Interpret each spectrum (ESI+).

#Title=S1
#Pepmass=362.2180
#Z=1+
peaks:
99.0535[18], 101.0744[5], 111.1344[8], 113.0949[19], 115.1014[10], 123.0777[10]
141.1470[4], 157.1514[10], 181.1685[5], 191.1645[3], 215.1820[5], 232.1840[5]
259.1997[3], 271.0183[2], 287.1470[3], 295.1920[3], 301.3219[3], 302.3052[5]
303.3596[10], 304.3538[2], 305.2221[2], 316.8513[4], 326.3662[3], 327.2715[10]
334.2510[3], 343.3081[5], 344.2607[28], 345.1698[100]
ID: Tentative composition C17H32NO7+. A better scan would help confirm this. Observed at 509 s.

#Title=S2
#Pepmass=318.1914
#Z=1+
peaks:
95.0855[8] <C7H11+>, 97.0646[41] <C6H9O+>, 99.0440[100] <C5H7O2+>, 101.0597[15] <C5H9O2+>, 109.0649[3], 109.1013[4] <C8H13+>
111.0442[4] <C6H7O2+>, 111.0804[4], 113.0597[13] <C6H9O2+>, 115.0753[36] <C6H11O2+>, 121.1020[4], 123.0806[8] <C8H11O+>
125.0591[5] <C7H9O2+>, 127.0755[4] <C7H11O2+>, 137.0964[6] <C9H13O+>, 139.0760[3], 141.0915[6] <C8H13O2+>, 142.0994[3]
145.0495[5] <C6H9O4+>, 157.0861[37] <C8H13O3+>, 165.0901[3], 167.1066[3], 169.0859[7] <C9H13O3+>, 179.1058[2]
190.9957[2], 199.1319[3], 300.2008[3]
ID: Ion C15H28NO6+, likely [M+NH4]+ of C15H24O6; structure open. Confidence 0.88. Observed at 509 s.
Ranked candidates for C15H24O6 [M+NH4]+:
  11% CC=COC1C(C2COC(C)(C)O2)OC2OC(C)(C)OC21
  89% not listed

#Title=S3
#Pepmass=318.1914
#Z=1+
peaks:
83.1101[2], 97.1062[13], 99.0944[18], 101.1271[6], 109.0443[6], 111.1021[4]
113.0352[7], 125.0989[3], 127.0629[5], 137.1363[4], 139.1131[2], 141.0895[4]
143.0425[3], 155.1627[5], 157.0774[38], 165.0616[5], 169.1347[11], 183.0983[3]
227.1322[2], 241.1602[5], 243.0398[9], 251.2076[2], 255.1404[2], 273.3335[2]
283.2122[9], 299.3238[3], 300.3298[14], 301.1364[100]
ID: Ion formula C15H28NO6+; adduct and structure open. A better scan would help confirm this. Some main peaks are unassigned, so the spectrum may be mixed. Observed at 510 s.

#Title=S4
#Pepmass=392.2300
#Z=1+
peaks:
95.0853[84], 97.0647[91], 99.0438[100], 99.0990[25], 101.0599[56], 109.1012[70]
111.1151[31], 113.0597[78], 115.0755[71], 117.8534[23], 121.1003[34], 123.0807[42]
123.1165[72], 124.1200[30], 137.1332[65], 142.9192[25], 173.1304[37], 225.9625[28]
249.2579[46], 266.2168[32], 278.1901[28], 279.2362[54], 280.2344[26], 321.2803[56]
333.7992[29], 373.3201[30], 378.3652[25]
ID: By mass alone: 137.1332 C10H17+, 123.1165 C9H15+, 123.0807 C8H11O+, 115.0755 C6H11O2+, 113.0597 C6H9O2+, 109.1012 C8H13+, 101.0599 C5H9O2+, 97.0647 C6H9O+, 95.0853 C7H11+. Observed at 514 s.

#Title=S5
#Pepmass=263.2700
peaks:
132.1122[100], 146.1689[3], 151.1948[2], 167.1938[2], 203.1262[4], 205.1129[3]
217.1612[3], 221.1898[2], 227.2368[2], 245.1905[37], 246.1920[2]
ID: Tentative composition C14H35N2O2+. A better scan would help confirm this. Some main peaks are unassigned, so the spectrum may be mixed. Observed at 516 s.

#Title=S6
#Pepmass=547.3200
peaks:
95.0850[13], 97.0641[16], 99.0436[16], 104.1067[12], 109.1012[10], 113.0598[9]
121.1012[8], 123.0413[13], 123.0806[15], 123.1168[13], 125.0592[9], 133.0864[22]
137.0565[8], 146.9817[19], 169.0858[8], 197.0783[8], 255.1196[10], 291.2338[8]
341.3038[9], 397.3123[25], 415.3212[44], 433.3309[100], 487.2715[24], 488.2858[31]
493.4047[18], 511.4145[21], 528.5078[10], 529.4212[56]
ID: By mass alone: 133.0864 C6H13O3+, 123.1168 C9H15+, 123.0806 C8H11O+, 121.1012 C9H13+, 113.0598 C6H9O2+, 109.1012 C8H13+, 104.1067 C5H14NO+, 95.0850 C7H11+. Commonly read as 133.0864 (polyethylene glycol unit), though other structures fit. Observed at 516 s.

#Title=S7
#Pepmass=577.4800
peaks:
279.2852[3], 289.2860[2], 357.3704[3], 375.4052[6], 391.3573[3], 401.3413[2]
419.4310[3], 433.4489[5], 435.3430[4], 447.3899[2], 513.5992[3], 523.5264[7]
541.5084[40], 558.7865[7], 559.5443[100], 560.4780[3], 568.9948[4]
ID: Ion formula C36H65O5+; adduct and structure open. A better scan would help confirm this. Some main peaks are unassigned, so the spectrum may be mixed. Observed at 518 s.

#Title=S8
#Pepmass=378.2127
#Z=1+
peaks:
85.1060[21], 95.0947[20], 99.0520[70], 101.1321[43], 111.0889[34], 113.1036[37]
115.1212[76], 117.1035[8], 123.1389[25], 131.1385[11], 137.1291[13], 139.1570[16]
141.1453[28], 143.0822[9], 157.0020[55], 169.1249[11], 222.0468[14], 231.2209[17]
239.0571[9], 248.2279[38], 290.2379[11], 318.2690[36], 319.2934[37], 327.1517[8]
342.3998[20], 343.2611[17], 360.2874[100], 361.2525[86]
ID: By mass alone: 143.0822 C6H11N2O2+, 101.1321 C7H17+. Observed at 519 s.

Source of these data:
Source: Homo sapiens
Instrument: LTQ Velos ETD
Study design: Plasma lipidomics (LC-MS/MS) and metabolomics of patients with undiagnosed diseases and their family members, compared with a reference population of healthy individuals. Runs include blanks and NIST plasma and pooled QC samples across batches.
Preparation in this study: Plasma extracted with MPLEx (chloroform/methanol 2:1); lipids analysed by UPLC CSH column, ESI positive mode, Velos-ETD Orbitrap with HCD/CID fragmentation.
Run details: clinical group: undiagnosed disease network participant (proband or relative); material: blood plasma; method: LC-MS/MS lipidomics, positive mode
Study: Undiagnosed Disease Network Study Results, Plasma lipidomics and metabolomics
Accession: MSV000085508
